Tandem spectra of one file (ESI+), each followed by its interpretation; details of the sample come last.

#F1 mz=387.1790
79.0542 1
85.0283 28 C4H5O2+
86.0316 6
93.0696 2
103.0542 1
105.0697 100 C8H9+
119.0488 1
121.0645 5 C8H9O+
161.0958 1
162.0990 2
175.1119 3
176.1150 6
194.1245 1
203.1058 2
204.1096 2
221.1169 16 C13H17O3+
222.1202 28
278.1824 3
296.1571 2
351.2172 2
352.2194 65
370.2299 1
-> Tentatively Cc1ccc(C2OC3COC(c4ccc(C)cc4)OC3C(C(O)CO)O2)cc1 (C22H26O6, [M+H]+). Retention 245 s.
Chance of each structure for C22H26O6 [M+H]+: Cc1ccc(C2OC3COC(c4ccc(C)cc4)OC3C(C(O)CO)O2)cc1, p=66% | Cc1ccc(Cc2cc3c(cc2C)COC32OC(CO)C(O)C(O)C2O)cc1, p=5% | not listed, p=29%

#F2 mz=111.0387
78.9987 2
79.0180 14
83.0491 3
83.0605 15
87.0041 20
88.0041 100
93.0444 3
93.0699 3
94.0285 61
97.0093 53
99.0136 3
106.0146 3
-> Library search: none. Formula: undetermined. Retention 247 s.

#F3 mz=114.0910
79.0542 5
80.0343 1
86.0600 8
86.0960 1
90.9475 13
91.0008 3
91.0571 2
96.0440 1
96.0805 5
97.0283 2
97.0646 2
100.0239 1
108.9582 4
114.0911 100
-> Composition C6H12NO+; not identified further. Retention 250 s.

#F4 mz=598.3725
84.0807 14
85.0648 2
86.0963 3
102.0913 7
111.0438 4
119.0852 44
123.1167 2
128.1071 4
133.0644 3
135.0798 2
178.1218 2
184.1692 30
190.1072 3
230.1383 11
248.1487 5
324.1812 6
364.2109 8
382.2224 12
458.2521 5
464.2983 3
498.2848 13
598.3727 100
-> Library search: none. Ranked ion formulas (unconfirmed): C35H52NO7+ (100% of fragment height). Assuming C35H52NO7+: fragments: 498.2848 C29H40NO6+, 464.2983 C26H42NO6+, 458.2521 C26H36NO6+, 382.2224 C20H32NO6+, 364.2109 C20H30NO5+, 324.1812 C17H26NO5+, 248.1487 C11H22NO5+, 230.1383 C11H20NO4+, 190.1072 C8H16NO4+, 184.1692 C11H22NO+, 133.0644 C9H9O+, 128.1071 C7H14NO+, 119.0852 C9H11+, 111.0438 C6H7O2+, 102.0913 C5H12NO+, 86.0963 C5H12N+, 85.0648 C5H9O+, 84.0807 C5H10N+. Retention 251 s.

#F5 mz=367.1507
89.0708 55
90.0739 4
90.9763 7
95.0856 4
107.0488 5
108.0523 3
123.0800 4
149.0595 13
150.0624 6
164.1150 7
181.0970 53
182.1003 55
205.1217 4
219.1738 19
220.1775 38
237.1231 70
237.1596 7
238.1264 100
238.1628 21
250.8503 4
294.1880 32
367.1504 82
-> Best ion formula, uncertain: C17H28KO6+. Another ion of the same compound would help confirm this. Much of the strong signal is not assigned to this ion. Retention 252 s.

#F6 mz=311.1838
111.0437 4
125.0590 1
153.0543 8 C8H9O3+
163.0754 1
163.1113 1
164.0783 1
181.0491 4 C9H9O4+
181.1218 3
191.1062 5 C12H15O2+
209.1167 100 C12H17O3+
219.1012 2
237.1116 90 C13H17O4+ loss of C4H10O
255.1220 18 C13H19O5+ loss of C4H8
293.1739 9 C17H25O4+ loss of H2O
311.1868 7 C17H27O5+ precursor
-> Likely formula C17H26O5 ([M+H]+, ion C17H27O5+). Retention 252 s.

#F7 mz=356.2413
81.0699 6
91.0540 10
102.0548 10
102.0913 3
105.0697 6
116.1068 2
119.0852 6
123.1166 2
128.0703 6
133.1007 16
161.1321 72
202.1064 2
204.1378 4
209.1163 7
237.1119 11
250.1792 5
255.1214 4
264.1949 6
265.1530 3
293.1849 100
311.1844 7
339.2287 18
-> Best ion formula, uncertain: C19H34NO5+. A better scan would help confirm this. Much of the strong signal is not assigned to this ion. Retention 252 s.

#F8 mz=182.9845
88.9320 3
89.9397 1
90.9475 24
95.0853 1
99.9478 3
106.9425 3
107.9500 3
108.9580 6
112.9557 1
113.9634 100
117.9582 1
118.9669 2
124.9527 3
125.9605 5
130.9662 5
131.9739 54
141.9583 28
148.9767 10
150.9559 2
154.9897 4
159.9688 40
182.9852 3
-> Reads as iron adduct ion (FeC5H7N2O2+). Retention 253 s.

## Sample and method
Organism: Homo sapiens
Acquired on: Q Exactive
Study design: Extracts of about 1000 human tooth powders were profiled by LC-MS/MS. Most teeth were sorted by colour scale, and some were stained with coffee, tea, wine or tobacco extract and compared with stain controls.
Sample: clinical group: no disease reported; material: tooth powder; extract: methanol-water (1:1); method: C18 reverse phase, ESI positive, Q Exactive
Project: phase2 1000 teeth
Keywords: Teeth, Stains
MassIVE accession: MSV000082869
